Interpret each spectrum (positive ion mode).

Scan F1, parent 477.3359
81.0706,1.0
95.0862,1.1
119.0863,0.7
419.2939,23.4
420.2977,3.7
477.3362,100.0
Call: Unassigned. Observed at 483 s.

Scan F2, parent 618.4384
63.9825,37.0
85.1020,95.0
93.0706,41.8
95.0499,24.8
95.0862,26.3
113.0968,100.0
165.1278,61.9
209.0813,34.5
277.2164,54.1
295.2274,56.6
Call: Low-mass fragments fit 165.1278 C11H17O+, 113.0968 C7H13O+, 95.0862 C7H11+, 95.0499 C6H7O+, 93.0706 C7H9+, 85.1020 C6H13+. Observed at 484 s.

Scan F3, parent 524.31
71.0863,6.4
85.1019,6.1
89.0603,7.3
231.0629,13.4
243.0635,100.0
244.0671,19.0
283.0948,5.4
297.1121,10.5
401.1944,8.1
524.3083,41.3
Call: Low-mass fragments fit 89.0603 C4H9O2+, 85.1019 C6H13+, 71.0863 C5H11+. Observed at 485 s.

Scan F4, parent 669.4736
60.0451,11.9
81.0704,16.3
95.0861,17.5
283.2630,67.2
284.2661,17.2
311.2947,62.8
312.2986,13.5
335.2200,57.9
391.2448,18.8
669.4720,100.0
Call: Low-mass fragments fit 95.0861 C7H11+, 81.0704 C6H9+, 60.0451 C2H6NO+. Observed at 485 s.

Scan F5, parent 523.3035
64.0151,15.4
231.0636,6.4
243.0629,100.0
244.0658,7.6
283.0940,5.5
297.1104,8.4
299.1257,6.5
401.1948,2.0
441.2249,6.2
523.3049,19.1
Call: Not annotated. Observed at 487 s.

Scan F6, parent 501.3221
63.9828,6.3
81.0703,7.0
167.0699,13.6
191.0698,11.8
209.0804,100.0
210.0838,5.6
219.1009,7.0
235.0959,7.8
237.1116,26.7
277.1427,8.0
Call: Low-mass fragments fit 81.0703 C6H9+. Observed at 488 s.

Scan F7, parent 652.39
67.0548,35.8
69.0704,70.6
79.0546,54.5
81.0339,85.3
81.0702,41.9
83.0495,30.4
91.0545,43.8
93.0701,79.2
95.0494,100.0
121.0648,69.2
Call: Low-mass fragments fit 95.0494 C6H7O+, 93.0701 C7H9+, 91.0545 C7H7+, 83.0495 C5H7O+, 81.0702 C6H9+, 81.0339 C5H5O+, 79.0546 C6H7+, 69.0704 C5H9+, 67.0548 C5H7+. Observed at 489 s.

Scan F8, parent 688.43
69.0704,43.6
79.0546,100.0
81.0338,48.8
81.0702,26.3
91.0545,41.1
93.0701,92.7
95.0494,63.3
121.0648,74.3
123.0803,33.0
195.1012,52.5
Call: Low-mass fragments fit 95.0494 C6H7O+, 93.0701 C7H9+, 91.0545 C7H7+, 81.0702 C6H9+, 81.0338 C5H5O+, 79.0546 C6H7+, 69.0704 C5H9+. Observed at 489 s.

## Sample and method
Source: Euphorbiaceae
Mass spectrometer: Q-Exactive Plus
Preparation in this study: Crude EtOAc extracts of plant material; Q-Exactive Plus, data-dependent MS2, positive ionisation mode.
Method: Q-Exactive Plus, ddMS2, positive mode
Setting: New Caledonia
Material: plant crude extract
Extract: ethyl acetate
Title: New Caledonian Euphorbiaceae part1
Repository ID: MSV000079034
